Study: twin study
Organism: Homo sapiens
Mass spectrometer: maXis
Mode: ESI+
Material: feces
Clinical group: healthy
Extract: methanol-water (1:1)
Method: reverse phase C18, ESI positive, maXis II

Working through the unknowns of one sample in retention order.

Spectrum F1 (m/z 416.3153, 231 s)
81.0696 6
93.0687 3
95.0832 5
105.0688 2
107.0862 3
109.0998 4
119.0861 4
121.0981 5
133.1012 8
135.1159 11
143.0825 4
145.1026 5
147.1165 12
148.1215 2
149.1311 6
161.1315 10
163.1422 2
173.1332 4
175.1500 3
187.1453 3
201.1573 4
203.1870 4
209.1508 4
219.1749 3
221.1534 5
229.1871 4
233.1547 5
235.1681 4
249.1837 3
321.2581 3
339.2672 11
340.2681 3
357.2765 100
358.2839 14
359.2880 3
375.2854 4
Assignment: Best ion formula, uncertain: C26H42NO3+. Another ion of the same compound would help confirm this. (p = 0.88)

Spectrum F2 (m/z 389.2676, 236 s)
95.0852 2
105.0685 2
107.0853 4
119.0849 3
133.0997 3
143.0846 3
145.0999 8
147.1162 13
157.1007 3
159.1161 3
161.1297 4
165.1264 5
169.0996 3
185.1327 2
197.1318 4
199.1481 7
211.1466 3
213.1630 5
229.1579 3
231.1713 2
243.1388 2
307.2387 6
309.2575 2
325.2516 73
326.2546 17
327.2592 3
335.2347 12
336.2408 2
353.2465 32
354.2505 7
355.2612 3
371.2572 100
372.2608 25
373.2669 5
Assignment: Assigned ions: 371.2572 C24H35O3+, 353.2465 C24H33O2+, 335.2347 C24H31O+, 325.2516 C23H33O+, 147.1162 C11H15+, 145.0999 C11H13+. Tentatively 3,12-Diketocholanic acid, CC(CCC(=O)O)C1CCC2C3CCC4CC(=O)CCC4(C)C3CC(=O)C12C or a related isomer (C24H36O4, [M+H]+). Likely class: Steroids and steroid derivatives. (p = 0.51).
Ranked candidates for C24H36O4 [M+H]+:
- 3,12-Diketocholanic acid, CC(CCC(=O)O)C1CCC2C3CCC4CC(=O)CCC4(C)C3CC(=O)C12C 32%
- 7,12-Dioxo-5beta-cholan-24-oic acid, CC(CCC(=O)O)C1CCC2C3C(=O)CC4CCCCC4(C)C3CC(=O)C12C 5%
- not listed 63%

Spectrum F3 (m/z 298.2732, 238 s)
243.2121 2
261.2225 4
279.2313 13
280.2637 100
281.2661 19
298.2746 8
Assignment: C18H36NO2+; most likely C18H35NO2 as [M+H]+. No structure assigned. This scan alone may not settle the call. (p = 0.70)

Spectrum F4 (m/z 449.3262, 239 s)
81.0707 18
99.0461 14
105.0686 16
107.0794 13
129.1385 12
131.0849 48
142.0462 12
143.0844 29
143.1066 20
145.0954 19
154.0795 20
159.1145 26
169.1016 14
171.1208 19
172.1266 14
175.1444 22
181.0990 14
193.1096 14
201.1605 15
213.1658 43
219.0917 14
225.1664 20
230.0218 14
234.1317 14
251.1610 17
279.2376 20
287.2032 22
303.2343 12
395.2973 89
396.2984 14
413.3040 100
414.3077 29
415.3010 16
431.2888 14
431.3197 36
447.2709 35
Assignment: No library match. No formula scored well. Neutral losses: 2 H2O to 413.3040. Small ions: 169.1016 C13H13+, 131.0849 C10H11+, 129.1385 C7H17N2+, 81.0707 C6H9+.

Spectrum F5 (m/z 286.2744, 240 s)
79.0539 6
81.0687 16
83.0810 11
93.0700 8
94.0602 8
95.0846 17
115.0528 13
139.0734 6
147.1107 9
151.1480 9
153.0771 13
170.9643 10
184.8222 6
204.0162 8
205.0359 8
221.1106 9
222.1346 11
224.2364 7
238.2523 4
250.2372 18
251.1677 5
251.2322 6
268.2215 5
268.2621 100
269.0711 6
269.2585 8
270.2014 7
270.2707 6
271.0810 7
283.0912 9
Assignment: Assigned ions: 268.2621 C17H34NO+, 95.0846 C7H11+. C17H36NO2+; most likely C17H35NO2 as [M+H]+. No structure assigned. (p = 0.77)

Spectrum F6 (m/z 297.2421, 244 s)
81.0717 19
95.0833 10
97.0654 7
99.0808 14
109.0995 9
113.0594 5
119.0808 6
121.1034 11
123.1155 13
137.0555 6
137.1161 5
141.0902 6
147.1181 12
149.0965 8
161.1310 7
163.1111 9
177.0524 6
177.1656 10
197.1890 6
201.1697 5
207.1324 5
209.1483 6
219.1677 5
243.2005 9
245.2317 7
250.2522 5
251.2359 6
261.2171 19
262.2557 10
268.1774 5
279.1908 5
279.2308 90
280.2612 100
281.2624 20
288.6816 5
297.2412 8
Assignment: Ion formula C18H33O3+; adduct and structure open. Much of the strong signal is not assigned to this ion.

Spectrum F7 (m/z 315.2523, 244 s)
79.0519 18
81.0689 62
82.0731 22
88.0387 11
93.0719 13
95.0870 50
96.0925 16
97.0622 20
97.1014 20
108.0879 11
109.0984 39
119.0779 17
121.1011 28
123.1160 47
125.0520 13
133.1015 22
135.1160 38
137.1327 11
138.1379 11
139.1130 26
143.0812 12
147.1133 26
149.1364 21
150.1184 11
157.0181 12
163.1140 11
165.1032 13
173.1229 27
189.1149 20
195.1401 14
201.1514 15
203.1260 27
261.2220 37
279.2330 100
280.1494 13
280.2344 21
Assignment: C18H35O4+; most likely C18H34O4 as [M+H]+. No structure assigned.

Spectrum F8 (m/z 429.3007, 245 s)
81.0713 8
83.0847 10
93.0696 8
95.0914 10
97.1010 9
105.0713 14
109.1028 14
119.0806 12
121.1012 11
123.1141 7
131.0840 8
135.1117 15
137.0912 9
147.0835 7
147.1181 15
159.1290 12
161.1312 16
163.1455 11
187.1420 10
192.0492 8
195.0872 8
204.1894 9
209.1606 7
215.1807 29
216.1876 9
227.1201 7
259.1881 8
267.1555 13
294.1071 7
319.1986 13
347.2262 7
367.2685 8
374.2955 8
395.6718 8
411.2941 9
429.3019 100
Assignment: Fragment formulas: 161.1312 C12H17+, 131.0840 C10H11+, 121.1012 C9H13+, 97.1010 C7H13+, 93.0696 C7H9+, 83.0847 C6H11+. Best ion formula, uncertain: C27H41O4+.

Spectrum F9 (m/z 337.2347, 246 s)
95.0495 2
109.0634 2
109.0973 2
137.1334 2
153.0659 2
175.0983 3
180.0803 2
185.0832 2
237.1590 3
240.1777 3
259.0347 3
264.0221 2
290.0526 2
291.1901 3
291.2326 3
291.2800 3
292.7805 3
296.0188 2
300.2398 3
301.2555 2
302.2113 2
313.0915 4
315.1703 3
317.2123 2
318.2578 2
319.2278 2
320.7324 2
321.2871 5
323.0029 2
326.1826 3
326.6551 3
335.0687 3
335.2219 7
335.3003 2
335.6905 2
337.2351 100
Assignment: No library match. No formula scored well. Small ions: 95.0495 C6H7O+.

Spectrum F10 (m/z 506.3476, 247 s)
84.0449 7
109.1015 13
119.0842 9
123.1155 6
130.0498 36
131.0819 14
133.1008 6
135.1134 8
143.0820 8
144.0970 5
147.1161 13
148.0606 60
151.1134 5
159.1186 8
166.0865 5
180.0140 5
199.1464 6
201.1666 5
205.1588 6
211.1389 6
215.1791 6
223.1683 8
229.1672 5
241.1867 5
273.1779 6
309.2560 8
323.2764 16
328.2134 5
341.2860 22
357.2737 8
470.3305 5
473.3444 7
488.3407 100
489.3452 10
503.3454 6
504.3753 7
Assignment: Ion formula C29H48NO6+; adduct and structure open. This scan alone may not settle the call.

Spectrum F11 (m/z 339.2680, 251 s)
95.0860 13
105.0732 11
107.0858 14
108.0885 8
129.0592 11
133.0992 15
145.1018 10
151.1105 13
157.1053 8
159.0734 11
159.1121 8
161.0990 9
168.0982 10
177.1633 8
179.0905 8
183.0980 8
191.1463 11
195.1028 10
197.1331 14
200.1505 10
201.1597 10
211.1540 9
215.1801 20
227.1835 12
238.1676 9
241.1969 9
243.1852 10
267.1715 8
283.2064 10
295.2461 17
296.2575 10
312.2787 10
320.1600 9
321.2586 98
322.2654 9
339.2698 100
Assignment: Fragment formulas: 321.2586 C24H33+, 215.1801 C16H23+, 197.1331 C15H17+, 107.0858 C8H11+. Best ion formula, uncertain: C24H35O+. (p = 0.62)

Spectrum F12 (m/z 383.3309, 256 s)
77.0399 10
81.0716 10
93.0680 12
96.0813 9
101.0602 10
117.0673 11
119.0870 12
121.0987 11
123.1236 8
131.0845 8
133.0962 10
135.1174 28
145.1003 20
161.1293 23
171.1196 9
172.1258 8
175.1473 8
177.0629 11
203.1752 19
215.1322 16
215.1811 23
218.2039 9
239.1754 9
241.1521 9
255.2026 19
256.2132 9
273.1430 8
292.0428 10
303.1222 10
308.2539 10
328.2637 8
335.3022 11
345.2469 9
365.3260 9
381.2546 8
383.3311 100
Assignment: Peaks explained: 175.1473 C13H19+, 145.1003 C11H13+, 135.1174 C10H15+, 131.0845 C10H11+. Best ion formula, uncertain: C27H43O+.

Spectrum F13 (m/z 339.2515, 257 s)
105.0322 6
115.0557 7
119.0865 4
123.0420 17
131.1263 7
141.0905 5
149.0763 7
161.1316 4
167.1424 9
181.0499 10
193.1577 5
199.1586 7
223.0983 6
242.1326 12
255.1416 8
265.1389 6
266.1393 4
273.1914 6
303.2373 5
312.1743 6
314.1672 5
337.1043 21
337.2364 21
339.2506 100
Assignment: Best ion formula, uncertain: C18H36NaO4+. This scan alone may not settle the call.

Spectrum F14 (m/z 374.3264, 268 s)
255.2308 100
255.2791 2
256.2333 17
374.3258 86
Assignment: [M]+ of C21H44NO4; probably bis(2-hydroxyethyl)-methyl-(2-tetradecanoyloxyethyl)azanium, CCCCCCCCCCCCCC(=O)OCC[N+](C)(CCO)CCO or a near isomer. (p = 0.73).
Ranked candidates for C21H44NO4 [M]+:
- bis(2-hydroxyethyl)-methyl-(2-tetradecanoyloxyethyl)azanium, CCCCCCCCCCCCCC(=O)OCC[N+](C)(CCO)CCO 73%
- not listed 27%

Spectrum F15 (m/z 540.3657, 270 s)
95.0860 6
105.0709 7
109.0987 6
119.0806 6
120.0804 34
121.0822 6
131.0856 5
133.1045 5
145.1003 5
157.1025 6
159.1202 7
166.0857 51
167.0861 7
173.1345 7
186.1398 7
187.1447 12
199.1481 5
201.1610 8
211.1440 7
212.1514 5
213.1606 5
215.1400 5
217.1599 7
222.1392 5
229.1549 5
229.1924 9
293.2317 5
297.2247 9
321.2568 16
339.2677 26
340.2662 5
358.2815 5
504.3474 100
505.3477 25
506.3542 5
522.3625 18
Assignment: [M+H]+ of C33H49NO5; probably Phe-DCA, CC(CCC(=O)NC(Cc1ccccc1)C(=O)O)C1CCC2C3CCC4CC(O)CCC4(C)C3CC(O)C12C or a near isomer. (p = 0.88)
